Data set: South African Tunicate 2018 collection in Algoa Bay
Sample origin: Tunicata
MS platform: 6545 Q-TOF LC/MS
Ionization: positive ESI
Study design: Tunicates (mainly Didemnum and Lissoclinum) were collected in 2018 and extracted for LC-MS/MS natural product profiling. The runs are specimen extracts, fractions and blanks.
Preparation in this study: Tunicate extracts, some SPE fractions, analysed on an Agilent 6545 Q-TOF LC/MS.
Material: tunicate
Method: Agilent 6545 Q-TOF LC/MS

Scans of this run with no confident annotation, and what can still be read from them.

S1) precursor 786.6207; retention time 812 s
strong (>30%): 699.5514 700.5538
medium (5-30%): 712.5859 786.6208 [C46H85NNaO7+ (precursor)] 142.1240 713.5861 701.5690 113.0599 [C6H9O2+] 277.1417 277.1969
Call: Ion formula probably C46H85NNaO7+. Another ion of the same compound would help confirm this. (p = 0.78)

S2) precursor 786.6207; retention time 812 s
strong (>30%): 85.0287 [C4H5O2+] 57.0346 71.0489 [C4H7O+] 83.0854 [C6H11+] 713.5842 417.2922 55.0549 [C4H7+] 700.5527 109.0994 226.1088
Call: Ion formula probably C46H85NNaO7+. Another ion of the same compound would help confirm this. (p = 0.78)

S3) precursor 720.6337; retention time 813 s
strong (>30%): 283.2627 [C18H35O2+] 720.6328 [C41H86NO8+ (precursor)]
medium (5-30%): 284.2665 521.4036 [C28H57O8+] 522.4078
weak (<5%): 285.2685 89.0594 133.0871 69.0690 299.2638
Call: Tentatively CCCCCCCCCCCCCCCC(=O)OCCOCCOCCOCCOCCOCCOCCCCCCCCCCCCC or a related isomer (C41H82O8, [M+NH4]+). (p = 0.55).
Ranked candidates for C41H82O8 [M+NH4]+: CCCCCCCCCCCCCCCC(=O)OCCOCCOCCOCCOCCOCCOCCCCCCCCCCCCC 0.55 | none of these 0.45
